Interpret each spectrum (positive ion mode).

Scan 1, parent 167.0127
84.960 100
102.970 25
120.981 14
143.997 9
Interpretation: Likely inorganic or metal-containing ion. Retention 326 s.

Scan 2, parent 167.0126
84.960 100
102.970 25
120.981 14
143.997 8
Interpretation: Likely inorganic or metal-containing ion. Retention 332 s.

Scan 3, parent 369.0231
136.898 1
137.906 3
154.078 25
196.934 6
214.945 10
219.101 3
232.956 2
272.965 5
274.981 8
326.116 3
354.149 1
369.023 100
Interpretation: Likely inorganic or metal-containing ion. Retention 333 s.

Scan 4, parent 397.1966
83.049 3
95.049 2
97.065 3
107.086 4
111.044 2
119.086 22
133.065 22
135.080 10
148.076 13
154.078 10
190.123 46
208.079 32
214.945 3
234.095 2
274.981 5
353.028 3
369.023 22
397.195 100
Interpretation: By mass alone: 135.080 C9H11O+, 119.086 C9H11+, 107.086 C8H11+, 83.049 C5H7O+. No confident formula. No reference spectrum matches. Retention 340 s.

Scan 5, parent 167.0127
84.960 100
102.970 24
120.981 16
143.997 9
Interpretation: Likely inorganic or metal-containing ion. Retention 341 s.

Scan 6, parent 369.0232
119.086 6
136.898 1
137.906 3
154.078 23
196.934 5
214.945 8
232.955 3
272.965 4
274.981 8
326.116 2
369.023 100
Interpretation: Likely inorganic or metal-containing ion. Retention 342 s.

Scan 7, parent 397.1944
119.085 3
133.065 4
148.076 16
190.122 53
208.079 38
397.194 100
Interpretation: Best ion formula, uncertain: C23H29N2O2S+. This scan alone may not settle the call. Retention 342 s.
Structure candidates for C23H28N2O2S [M+H]+, most likely first: Cc1cccc(C)c1NC(=O)CCCSCC(=O)Nc1ccc2c(c1)CCC2 (0.17); other (0.83)
Peak assignments: 397.194 C23H29N2O2S+ precursor; 208.079 C11H14NOS+; 190.122 C12H16NO+; 148.076 C9H10NO+; 133.065 C9H9O+; 119.085 C9H11+

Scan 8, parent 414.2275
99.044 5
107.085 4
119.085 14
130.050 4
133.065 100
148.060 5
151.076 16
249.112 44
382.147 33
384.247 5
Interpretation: Likely formula C24H28O5 ([M+NH4]+, ion C24H32NO5+). Retention 346 s.
Peak assignments: 249.112 C14H17O4+; 151.076 C9H11O2+; 133.065 C9H9O+; 119.085 C9H11+; 107.085 C8H11+; 99.044 C5H7O2+

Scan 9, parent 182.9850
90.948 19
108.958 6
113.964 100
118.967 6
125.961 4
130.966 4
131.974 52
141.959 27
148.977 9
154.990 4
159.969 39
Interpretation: Likely inorganic or metal-containing ion. Retention 346 s.

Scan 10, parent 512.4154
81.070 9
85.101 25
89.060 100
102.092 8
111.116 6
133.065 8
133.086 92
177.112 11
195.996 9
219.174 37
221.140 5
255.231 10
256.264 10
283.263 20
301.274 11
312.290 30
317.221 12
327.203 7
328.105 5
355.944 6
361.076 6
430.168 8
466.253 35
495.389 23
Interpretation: Best ion formula, uncertain: C26H58NO8+. Retention 347 s.
Structure candidates for C26H54O8 [M+NH4]+, most likely first: Dodecylheptaglycol, CCCCCCCCCCCCOCCOCCOCCOCCOCCOCCOCCO (0.34); other (0.66)
Peak assignments: 495.389 C26H55O8+; 327.203 C14H31O8+; 256.264 C16H34NO+; 255.231 C16H31O2+; 219.174 C15H23O+; 177.112 C8H17O4+; 133.086 C6H13O3+; 133.065 C9H9O+; 111.116 C8H15+; 89.060 C4H9O2+; 85.101 C6H13+; 81.070 C6H9+

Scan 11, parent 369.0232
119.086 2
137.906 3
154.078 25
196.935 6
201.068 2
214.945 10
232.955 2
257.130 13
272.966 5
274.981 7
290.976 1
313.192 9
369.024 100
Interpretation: Likely inorganic or metal-containing ion. Retention 348 s.

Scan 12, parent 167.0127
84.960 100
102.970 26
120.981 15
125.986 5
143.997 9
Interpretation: Likely inorganic or metal-containing ion. Retention 348 s.

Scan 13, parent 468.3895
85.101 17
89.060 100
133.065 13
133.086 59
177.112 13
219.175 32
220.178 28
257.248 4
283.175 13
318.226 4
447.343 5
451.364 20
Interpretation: Likely formula C24H50O7 ([M+NH4]+, ion C24H54NO7+). Retention 348 s.
Structure candidates for C24H50O7 [M+NH4]+, most likely first: Hexaethylene glycol monododecyl ether, CCCCCCCCCCCCOCCOCCOCCOCCOCCOCCO (0.38); CCCCCCCCCCC(C)OCCOCCOCCOCCOCCOCCO (in silico) (0.05); other (0.57)
Peak assignments: 451.364 C24H51O7+; 283.175 C12H27O7+; 257.248 C16H33O2+; 219.175 C15H23O+; 133.065 C9H9O+; 85.101 C6H13+

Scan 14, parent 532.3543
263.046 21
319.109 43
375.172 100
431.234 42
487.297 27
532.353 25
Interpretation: Mass differences fit C2H7N to 487.297. Formula candidates: C31H51NO4P+ (100% of fragment height). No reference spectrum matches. Retention 351 s.

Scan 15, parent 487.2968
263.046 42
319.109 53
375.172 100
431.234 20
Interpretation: [M+H]+ of C29H43O4P; best candidate, uncertain: CC(C)(C)c1cc2c(c(C(C)(C)C)c1)OP(=O)(O)Oc1c(cc(C(C)(C)C)cc1C(C)(C)C)C2. Class: Organic phosphoric acids and derivatives. Retention 351 s.
Structure candidates for C29H43O4P [M+H]+, most likely first: CC(C)(C)c1cc2c(c(C(C)(C)C)c1)OP(=O)(O)Oc1c(cc(C(C)(C)C)cc1C(C)(C)C)C2 (0.54); CC(C)(C)c1ccc2c(C(C)(C)C)c1Cc1c(C(C)(C)C)ccc(c1C(C)(C)C)OP(=O)(O)O2 (0.04); COP1(=O)Oc2c(cc(C(C)(C)C)cc2C(C)(C)C)-c2cc(C(C)(C)C)cc(C(C)(C)C)c2O1 (0.04); CC(C)(C)c1cc2c(c(C(C)(C)C)c1)Cc1c(cc(C(C)(C)C)cc1C(C)(C)C)OP(=O)(O)O2 (0.04); other (0.34)
Peak assignments: 431.234 C25H36O4P+; 375.172 C21H28O4P+; 319.109 C17H20O4P+; 263.046 C13H12O4P+

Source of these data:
Source: Homo sapiens
MS platform: Q Exactive
Material: tooth powder
Extract: methanol-water (1:1)
Method: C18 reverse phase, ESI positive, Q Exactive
Clinical group: no disease reported
Dataset: phase2 1000 teeth
